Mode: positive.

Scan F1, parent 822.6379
{184.0395, 84} C11H6NO2+
{508.4557, 3}
{554.3820, 12}
{681.6338, 100}
{762.5823, 15}
{763.6279, 46}
Which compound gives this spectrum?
A weak lead: PC O-40:5, C48H88NO7P, [M+H]+. This scan alone may not settle the call. Estimated probability 0.52. Eluted at 22.6 min.

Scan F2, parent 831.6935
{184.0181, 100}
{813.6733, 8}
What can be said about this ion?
Ion formula probably C47H96N2O7P+. This scan alone may not settle the call. Eluted at 22.6 min.

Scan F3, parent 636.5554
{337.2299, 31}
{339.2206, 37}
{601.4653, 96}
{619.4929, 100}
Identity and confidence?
The ion is C39H74NO5+. This scan alone may not settle the call. Some main peaks are unassigned, so the spectrum may be mixed. Eluted at 22.5 min.

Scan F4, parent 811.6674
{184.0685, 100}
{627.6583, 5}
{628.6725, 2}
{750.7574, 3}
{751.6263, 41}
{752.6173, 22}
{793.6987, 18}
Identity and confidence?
Ion formula probably C47H92N2O6P+. Eluted at 22.6 min.

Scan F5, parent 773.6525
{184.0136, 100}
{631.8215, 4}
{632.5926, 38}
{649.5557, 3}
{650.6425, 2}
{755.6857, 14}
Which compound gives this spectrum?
A weak lead: SM 39:1;O2, C44H89N2O6P, [M+H]+. This scan alone may not settle the call. Estimated probability 0.67. Eluted at 22.6 min.

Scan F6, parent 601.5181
{93.0696, 6} C7H9+
{95.0853, 29} C7H11+
{97.1009, 9} C7H13+
{107.0854, 6} C8H11+
{109.1010, 20} C8H13+
{121.1011, 15} C9H13+
{123.1168, 12} C9H15+
{135.1168, 15} C10H15+
{149.1325, 9} C11H17+
{263.2368, 17} C18H31O+
{265.2529, 8} C18H33O+
{527.4823, 13} C36H63O2+
{545.4927, 19} C36H65O3+
{601.5184, 100} C39H69O4+ (precursor)
What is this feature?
Ion formula probably C39H69O4+. Estimated probability 0.85. Eluted at 22.5 min.

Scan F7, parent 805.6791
{184.0724, 100} C5H15NO4P+
{184.9366, 2}
{420.3076, 4}
{421.3003, 2}
{745.5240, 2}
{746.6466, 3}
{787.6639, 7}
{805.6843, 48} C45H94N2O7P+ (precursor)
Which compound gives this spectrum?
A weak lead: PC O-37:1, C45H90NO7P, [M+NH4]+. Estimated probability 0.59. Eluted at 22.7 min.

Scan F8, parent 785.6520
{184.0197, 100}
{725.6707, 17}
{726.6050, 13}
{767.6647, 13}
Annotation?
Ion formula probably C45H90N2O6P+. This scan alone may not settle the call. Eluted at 22.7 min.

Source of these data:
Species: Homo sapiens
Mass spectrometer: LTQ Velos ETD
Preparation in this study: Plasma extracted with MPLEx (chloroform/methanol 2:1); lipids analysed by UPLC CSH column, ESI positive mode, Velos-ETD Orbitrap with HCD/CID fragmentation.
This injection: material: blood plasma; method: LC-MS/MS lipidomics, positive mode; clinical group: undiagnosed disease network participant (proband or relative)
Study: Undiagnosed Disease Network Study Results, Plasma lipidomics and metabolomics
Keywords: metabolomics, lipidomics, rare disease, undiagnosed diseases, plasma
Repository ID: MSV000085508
